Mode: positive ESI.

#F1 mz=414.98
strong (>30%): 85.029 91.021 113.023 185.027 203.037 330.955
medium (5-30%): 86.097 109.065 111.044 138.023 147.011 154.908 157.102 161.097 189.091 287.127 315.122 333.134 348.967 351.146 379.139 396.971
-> Low-mass fragments fit 113.023 C5H5O3+, 111.044 C6H7O2+, 109.065 C7H9O+, 86.097 C5H12N+, 85.029 C4H5O2+. Retention time: 4.5 min.

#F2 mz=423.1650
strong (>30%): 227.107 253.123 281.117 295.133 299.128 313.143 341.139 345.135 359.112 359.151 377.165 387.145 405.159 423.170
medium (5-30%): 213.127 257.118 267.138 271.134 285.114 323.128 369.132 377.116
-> Unknown. Retention time: 4.5 min.

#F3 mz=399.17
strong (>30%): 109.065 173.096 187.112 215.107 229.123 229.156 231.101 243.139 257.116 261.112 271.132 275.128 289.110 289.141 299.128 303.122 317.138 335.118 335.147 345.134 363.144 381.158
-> Probably not a sample metabolite as such: calcium adduct ion, CaC18H31O7+. Retention time: 4.6 min.

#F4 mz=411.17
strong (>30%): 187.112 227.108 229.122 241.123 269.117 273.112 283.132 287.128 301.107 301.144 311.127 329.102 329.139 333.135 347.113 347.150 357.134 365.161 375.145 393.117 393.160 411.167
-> Reads as metal adduct ion. This scan alone may not settle the call. Retention time: 4.5 min.

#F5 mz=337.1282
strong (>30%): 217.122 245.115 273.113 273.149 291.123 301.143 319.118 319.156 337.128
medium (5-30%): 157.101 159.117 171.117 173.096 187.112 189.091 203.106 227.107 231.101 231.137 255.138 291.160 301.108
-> Low-mass fragments fit 171.117 C13H15+, 159.117 C12H15+. Retention time: 4.7 min.

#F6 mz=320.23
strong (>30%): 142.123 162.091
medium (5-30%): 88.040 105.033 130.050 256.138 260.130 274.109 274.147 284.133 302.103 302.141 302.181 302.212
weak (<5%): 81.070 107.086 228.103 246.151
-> Low-mass fragments fit 142.123 C8H16NO+, 88.040 C3H6NO2+. Retention time: 4.6 min.

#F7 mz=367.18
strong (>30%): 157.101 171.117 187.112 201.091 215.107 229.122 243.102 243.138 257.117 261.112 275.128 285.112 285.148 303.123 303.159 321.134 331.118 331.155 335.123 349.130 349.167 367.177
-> Low-mass fragments fit 171.117 C13H15+. Retention time: 4.6 min.

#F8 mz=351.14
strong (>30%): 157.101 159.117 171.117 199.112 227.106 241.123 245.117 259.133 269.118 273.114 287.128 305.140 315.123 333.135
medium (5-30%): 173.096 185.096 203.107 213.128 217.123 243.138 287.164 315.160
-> Low-mass fragments fit 171.117 C13H15+, 159.117 C12H15+. Retention time: 4.5 min.

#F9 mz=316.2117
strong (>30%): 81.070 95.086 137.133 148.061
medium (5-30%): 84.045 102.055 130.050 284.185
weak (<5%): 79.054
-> Low-mass fragments fit 137.133 C10H17+, 130.050 C5H8NO3+, 102.055 C4H8NO2+, 95.086 C7H11+, 84.045 C4H6NO+, 81.070 C6H9+. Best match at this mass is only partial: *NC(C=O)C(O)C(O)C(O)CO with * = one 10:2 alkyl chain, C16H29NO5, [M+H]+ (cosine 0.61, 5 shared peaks). Retention time: 4.6 min.

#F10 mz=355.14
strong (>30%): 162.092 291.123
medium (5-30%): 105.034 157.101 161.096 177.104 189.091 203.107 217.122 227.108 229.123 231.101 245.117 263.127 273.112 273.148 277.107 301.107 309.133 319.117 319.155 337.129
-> No confident match or formula. Retention time: 4.6 min.

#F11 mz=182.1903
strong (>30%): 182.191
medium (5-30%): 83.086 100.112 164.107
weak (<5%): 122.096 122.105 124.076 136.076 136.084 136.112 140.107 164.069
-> Low-mass fragments fit 100.112 C6H14N+, 83.086 C6H11+. Retention time: 4.7 min.

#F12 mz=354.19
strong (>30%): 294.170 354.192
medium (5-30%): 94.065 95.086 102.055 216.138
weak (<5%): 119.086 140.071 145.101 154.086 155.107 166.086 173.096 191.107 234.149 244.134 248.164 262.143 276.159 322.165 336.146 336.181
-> Low-mass fragments fit 155.107 C9H15O2+, 140.071 C7H10NO2+, 102.055 C4H8NO2+, 95.086 C7H11+, 94.065 C6H8N+. Retention time: 4.7 min.

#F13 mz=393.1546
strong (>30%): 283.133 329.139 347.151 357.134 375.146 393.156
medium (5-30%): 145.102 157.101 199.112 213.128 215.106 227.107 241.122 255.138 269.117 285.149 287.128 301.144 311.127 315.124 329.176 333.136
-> No annotation. Retention time: 4.7 min.

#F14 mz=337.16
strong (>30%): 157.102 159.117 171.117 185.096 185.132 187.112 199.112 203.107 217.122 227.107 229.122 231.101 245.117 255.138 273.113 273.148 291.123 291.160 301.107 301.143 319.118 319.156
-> Probably not a sample metabolite as such: calcium adduct ion, CaC13H31NO4S+. Retention time: 4.7 min.

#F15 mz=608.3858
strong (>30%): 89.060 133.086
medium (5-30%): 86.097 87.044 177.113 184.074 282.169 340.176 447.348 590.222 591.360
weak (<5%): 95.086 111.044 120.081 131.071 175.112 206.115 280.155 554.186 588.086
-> Low-mass fragments fit 89.060 C4H9O2+, 87.044 C4H7O2+, 86.097 C5H12N+. Retention time: 4.5 min.

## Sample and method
Source given for the study: environmental samples
MS platform: Q Exactive
Sample: material: seawater dissolved organic matter; method: C18 reverse phase, positive ESI, Q Exactive; latitude and longitude as deposited: 34.85 N, 121.45 W; extract: PPL solid-phase extraction, methanol elution
Data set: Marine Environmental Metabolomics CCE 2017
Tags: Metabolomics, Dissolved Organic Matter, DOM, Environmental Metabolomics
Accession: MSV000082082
